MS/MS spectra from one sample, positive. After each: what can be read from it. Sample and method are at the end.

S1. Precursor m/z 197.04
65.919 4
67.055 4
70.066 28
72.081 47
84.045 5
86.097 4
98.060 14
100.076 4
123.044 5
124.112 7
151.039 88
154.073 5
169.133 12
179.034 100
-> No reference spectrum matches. No formula scored well. By mass alone: 98.060 C5H8NO+, 84.045 C4H6NO+. Retention 97 s.

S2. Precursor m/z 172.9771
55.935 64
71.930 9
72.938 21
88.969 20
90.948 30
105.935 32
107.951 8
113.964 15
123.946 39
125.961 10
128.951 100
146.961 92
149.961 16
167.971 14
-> Reads as inorganic or metal-containing ion. Confidence 0.80. Retention 97 s.

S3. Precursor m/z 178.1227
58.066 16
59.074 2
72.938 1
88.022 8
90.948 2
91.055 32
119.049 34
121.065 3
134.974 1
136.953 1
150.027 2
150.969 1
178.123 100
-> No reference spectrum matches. No formula scored well. By mass alone: 121.065 C8H9O+, 91.055 C7H7+. Retention 98 s.

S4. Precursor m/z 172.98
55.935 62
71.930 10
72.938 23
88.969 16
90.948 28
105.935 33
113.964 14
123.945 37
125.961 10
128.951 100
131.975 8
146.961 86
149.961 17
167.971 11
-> Reads as inorganic or metal-containing ion. Confidence 0.80. Retention 99 s.

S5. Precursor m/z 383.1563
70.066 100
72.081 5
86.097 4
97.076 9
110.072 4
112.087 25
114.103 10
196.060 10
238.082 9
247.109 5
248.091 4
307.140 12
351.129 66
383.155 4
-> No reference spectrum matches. No formula scored well. By mass alone: 114.103 C5H12N3+, 112.087 C5H10N3+, 97.076 C5H9N2+, 72.081 C4H10N+. Retention 99 s.

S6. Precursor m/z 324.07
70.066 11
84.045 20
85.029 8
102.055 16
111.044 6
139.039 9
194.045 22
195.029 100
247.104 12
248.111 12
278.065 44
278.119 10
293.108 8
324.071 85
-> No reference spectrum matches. No formula scored well. By mass alone: 139.039 C7H7O3+, 111.044 C6H7O2+, 102.055 C4H8NO2+, 85.029 C4H5O2+, 84.045 C4H6NO+. Retention 99 s.

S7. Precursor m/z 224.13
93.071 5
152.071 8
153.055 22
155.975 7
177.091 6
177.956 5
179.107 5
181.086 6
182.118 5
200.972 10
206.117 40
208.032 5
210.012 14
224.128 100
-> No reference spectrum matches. No formula scored well. By mass alone: 153.055 C8H9O3+, 152.071 C8H10NO2+. Retention 99 s.

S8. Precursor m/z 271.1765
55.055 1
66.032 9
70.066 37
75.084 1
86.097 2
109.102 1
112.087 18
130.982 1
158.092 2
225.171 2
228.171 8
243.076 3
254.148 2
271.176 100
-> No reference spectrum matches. No formula scored well. By mass alone: 112.087 C5H10N3+, 86.097 C5H12N+. Retention 100 s.

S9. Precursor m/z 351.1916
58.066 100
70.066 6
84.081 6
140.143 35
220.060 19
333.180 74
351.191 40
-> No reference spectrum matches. No formula scored well. By mass alone: 140.143 C9H18N+, 84.081 C5H10N+. Retention 100 s.

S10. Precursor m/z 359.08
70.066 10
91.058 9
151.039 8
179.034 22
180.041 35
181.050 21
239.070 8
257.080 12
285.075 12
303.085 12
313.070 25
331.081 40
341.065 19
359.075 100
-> Reads as calcium adduct ion (CaC17H19O6+). Confidence 0.53. Retention 100 s.

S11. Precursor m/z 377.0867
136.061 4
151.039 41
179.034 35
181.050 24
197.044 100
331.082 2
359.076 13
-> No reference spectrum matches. No formula scored well. By mass alone: 151.039 C8H7O3+. Retention 101 s.

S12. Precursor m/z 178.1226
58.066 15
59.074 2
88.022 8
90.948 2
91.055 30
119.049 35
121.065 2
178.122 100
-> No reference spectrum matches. No formula scored well. By mass alone: 121.065 C8H9O+, 91.055 C7H7+. Retention 101 s.

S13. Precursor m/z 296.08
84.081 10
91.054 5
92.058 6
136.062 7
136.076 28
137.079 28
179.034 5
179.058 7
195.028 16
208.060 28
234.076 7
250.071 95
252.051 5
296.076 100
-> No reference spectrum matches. No formula scored well. By mass alone: 136.076 C8H10NO+, 136.062 C5H6N5+, 91.054 C7H7+, 84.081 C5H10N+. Retention 101 s.

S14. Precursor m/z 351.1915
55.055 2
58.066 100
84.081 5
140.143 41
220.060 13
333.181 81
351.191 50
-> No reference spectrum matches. No formula scored well. By mass alone: 140.143 C9H18N+, 84.081 C5H10N+. Retention 102 s.

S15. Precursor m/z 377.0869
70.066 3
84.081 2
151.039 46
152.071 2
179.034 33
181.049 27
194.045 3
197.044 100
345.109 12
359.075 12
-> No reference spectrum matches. No formula scored well. By mass alone: 151.039 C8H7O3+. Retention 103 s.

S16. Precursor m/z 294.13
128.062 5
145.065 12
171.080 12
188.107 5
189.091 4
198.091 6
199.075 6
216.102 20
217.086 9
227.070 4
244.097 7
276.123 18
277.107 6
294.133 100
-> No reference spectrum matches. No formula scored well. Retention 103 s.

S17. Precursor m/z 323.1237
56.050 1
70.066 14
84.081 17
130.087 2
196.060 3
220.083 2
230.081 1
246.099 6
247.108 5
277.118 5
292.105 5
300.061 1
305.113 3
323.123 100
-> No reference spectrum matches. No formula scored well. By mass alone: 130.087 C6H12NO2+, 84.081 C5H10N+. Retention 104 s.

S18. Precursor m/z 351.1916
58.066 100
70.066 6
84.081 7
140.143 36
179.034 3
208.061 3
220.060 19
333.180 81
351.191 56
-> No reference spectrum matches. No formula scored well. By mass alone: 140.143 C9H18N+, 84.081 C5H10N+. Retention 107 s.

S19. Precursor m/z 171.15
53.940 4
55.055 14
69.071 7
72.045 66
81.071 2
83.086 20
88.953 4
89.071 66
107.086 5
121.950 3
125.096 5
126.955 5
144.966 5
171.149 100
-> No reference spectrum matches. No formula scored well. By mass alone: 125.096 C8H13O+, 89.071 C3H9N2O+, 83.086 C6H11+, 69.071 C5H9+. Retention 107 s.

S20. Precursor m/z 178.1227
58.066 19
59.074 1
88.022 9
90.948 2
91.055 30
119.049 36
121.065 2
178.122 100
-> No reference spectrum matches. No formula scored well. By mass alone: 121.065 C8H9O+, 91.055 C7H7+. Retention 107 s.

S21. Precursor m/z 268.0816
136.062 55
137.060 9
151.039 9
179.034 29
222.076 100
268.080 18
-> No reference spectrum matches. No formula scored well. By mass alone: 151.039 C8H7O3+, 136.062 C5H6N5+. Retention 107 s.

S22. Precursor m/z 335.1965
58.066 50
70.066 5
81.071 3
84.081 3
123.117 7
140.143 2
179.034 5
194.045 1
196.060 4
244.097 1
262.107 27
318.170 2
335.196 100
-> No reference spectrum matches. No formula scored well. By mass alone: 123.117 C9H15+, 84.081 C5H10N+, 81.071 C6H9+. Retention 108 s.

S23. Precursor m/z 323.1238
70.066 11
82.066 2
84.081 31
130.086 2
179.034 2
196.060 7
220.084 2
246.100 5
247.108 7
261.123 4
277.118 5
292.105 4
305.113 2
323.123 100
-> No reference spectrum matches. No formula scored well. By mass alone: 130.086 C6H12NO2+, 84.081 C5H10N+. Retention 108 s.

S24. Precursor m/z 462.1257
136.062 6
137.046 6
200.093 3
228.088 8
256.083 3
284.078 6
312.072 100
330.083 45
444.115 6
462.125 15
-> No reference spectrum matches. No formula scored well. By mass alone: 136.062 C5H6N5+. Retention 108 s.

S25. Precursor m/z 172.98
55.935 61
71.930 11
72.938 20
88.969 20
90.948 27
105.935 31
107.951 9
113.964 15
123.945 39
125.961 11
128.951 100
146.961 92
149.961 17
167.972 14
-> Reads as inorganic or metal-containing ion. Confidence 0.80. Retention 108 s.

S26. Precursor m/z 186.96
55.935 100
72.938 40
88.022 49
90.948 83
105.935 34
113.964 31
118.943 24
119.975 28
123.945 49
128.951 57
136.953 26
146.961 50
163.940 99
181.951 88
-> Reads as inorganic or metal-containing ion. Confidence 0.80. Retention 108 s.

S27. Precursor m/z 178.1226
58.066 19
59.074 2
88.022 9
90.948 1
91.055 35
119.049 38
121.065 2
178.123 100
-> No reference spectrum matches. No formula scored well. By mass alone: 121.065 C8H9O+, 91.055 C7H7+. Retention 109 s.

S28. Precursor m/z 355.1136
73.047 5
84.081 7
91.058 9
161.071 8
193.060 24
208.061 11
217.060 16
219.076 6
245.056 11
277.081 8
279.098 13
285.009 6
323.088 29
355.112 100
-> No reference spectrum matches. No formula scored well. By mass alone: 84.081 C5H10N+. Retention 110 s.

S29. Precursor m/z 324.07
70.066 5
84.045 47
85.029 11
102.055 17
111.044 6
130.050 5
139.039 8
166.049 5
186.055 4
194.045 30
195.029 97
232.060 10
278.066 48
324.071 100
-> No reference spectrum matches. No formula scored well. By mass alone: 139.039 C7H7O3+, 130.050 C5H8NO3+, 111.044 C6H7O2+, 102.055 C4H8NO2+, 85.029 C4H5O2+, 84.045 C4H6NO+. Retention 110 s.

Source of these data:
Organism: Epicoccum nigrum
Mass spectrometer: Q Exactive Plus
Preparation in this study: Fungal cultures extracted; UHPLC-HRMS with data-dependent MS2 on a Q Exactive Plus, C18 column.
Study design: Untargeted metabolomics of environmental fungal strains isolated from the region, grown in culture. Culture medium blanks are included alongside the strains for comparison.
Method: UHPLC-HRMS ddMS2 C18 Q Exactive Plus
Dataset: environmental fungi dataset 01
MassIVE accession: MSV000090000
